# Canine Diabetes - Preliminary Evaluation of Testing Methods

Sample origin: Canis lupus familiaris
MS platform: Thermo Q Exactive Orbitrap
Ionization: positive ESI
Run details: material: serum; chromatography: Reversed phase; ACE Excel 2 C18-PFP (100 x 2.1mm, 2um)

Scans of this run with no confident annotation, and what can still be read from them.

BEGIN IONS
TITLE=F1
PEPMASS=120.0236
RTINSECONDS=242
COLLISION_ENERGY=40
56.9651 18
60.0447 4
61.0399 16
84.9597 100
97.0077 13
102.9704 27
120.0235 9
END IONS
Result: Likely inorganic or metal-containing ion. Estimated probability 0.80.

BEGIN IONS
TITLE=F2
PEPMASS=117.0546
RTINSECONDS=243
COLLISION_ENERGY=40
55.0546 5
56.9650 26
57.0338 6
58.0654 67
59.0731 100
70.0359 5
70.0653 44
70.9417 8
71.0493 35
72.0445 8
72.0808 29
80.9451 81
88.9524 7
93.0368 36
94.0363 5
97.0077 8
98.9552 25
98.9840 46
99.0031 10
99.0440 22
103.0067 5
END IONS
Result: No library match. No formula scored well. Mass differences fit CH2O2 to 71.0493. The spectrum may be mixed.

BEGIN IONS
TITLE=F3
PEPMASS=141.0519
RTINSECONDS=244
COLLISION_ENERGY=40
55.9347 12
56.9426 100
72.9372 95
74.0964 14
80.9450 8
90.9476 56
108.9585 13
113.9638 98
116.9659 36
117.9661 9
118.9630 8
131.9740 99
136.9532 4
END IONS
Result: Likely inorganic or metal-containing ion. Estimated probability 0.80. The spectrum may be mixed.

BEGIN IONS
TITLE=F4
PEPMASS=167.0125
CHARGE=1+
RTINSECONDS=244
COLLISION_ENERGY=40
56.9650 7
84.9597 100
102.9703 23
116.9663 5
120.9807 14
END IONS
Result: Reads as calcium adduct ion (CaC5H7N2O2+). Estimated probability 0.75.

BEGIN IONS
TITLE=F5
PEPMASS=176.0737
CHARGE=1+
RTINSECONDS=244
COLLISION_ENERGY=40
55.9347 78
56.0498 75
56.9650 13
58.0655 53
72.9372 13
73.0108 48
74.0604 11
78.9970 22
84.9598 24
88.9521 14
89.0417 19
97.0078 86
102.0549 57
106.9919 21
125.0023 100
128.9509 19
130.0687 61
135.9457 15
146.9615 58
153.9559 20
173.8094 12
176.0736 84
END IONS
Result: Ion formula probably C7H14NO2S+. The call may need more than this one scan. Some main peaks are unassigned, so the spectrum may be mixed.

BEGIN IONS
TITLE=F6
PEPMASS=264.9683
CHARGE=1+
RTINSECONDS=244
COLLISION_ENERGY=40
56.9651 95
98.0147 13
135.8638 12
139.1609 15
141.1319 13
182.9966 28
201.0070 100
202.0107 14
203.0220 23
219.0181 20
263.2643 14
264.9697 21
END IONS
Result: Reads as calcium adduct ion (CaC6H9O7S+). Estimated probability 0.58.

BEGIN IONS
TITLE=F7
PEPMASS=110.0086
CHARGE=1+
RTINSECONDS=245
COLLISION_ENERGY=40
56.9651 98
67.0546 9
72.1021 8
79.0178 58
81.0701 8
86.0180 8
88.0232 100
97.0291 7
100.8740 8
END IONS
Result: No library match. No formula scored well.

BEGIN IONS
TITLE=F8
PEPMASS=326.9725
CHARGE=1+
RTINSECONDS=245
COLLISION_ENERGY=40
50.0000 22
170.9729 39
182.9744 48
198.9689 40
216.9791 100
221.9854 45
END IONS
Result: Likely inorganic or metal-containing ion. Estimated probability 0.80.

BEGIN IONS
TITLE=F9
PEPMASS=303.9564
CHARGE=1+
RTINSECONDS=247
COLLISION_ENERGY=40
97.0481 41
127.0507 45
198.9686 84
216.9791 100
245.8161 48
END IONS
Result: Likely inorganic or metal-containing ion. Estimated probability 0.65.

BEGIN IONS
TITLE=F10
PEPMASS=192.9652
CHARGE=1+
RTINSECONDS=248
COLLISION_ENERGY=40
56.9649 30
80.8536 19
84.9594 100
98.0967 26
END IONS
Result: Likely inorganic or metal-containing ion. Estimated probability 0.80.

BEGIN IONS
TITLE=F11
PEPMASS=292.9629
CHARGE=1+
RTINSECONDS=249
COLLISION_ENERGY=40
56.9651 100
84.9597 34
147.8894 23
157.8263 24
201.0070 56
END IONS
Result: Likely inorganic or metal-containing ion. Estimated probability 0.65.

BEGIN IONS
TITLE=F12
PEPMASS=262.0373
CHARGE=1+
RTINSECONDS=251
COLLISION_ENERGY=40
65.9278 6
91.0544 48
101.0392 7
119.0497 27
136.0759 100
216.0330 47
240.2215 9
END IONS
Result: Likely tyrosine O-sulfate, NC(Cc1ccc(OS(=O)(=O)O)cc1)C(=O)O (C9H11NO6S, [M+H]+). Class: Carboxylic acids and derivatives. Estimated probability 0.71.
Possible structures for C9H11NO6S [M+H]+ (probability): tyrosine O-sulfate, NC(Cc1ccc(OS(=O)(=O)O)cc1)C(=O)O 71%; not listed 29%
Assigned peaks: m/z 216.0330 C8H10NO4S+ loss of CH2O2; m/z 136.0759 C8H10NO+ tyrosine immonium; m/z 119.0497 C8H7O+; m/z 101.0392 C8H5+; m/z 91.0544 C7H7+ benzyl/tropylium

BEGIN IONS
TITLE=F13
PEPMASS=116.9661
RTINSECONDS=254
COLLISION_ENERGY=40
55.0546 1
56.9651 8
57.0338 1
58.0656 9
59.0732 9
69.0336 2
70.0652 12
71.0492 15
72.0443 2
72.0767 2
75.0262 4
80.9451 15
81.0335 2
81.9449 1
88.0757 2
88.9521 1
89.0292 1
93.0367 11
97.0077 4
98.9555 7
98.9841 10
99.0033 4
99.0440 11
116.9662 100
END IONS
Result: Likely inorganic or metal-containing ion. This scan alone may not settle the call. Estimated probability 0.78.

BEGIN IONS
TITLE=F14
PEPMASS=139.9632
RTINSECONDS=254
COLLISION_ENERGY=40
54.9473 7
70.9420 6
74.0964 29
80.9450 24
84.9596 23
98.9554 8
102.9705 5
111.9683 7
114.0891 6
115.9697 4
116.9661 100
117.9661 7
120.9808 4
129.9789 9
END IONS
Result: Likely inorganic or metal-containing ion. Estimated probability 0.80. The spectrum may be mixed.

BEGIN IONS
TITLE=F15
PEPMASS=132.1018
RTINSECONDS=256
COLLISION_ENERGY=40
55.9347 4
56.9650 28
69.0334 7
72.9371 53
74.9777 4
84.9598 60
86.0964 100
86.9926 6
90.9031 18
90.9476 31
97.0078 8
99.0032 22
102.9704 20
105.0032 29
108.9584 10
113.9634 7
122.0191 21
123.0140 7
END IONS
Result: Ion C6H14NO2+, likely [M+H]+ of C6H13NO2; structure open. Some main peaks are unassigned, so the spectrum may be mixed. The spectrum may be mixed.

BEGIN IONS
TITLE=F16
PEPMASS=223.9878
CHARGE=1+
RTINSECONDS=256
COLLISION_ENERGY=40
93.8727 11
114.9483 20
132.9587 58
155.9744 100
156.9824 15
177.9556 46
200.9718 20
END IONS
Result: Likely inorganic or metal-containing ion. Estimated probability 0.80.

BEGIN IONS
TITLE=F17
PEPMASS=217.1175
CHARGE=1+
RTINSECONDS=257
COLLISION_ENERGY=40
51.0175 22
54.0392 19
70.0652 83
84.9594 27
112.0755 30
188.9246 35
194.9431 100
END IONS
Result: Ion formula probably C9H17N2O4+. Some main peaks are unassigned, so the spectrum may be mixed.

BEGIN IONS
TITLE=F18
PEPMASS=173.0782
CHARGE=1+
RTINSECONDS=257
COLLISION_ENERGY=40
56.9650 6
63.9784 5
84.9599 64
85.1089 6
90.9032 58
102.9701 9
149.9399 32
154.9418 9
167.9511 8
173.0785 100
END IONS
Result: Composition C6H14NaO4+; not identified further. Another ion of the same compound would help confirm this. Some main peaks are unassigned, so the spectrum may be mixed.

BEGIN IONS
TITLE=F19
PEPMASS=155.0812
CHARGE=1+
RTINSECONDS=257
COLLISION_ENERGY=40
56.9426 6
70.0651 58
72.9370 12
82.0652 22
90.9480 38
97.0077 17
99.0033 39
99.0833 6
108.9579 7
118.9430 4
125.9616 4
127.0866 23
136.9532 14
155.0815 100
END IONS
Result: [M+H]+ of C7H10N2O2; a weak lead is Cyclo-prolylglycine, O=C1NCC(=O)N2CCCC12 or something close to it.
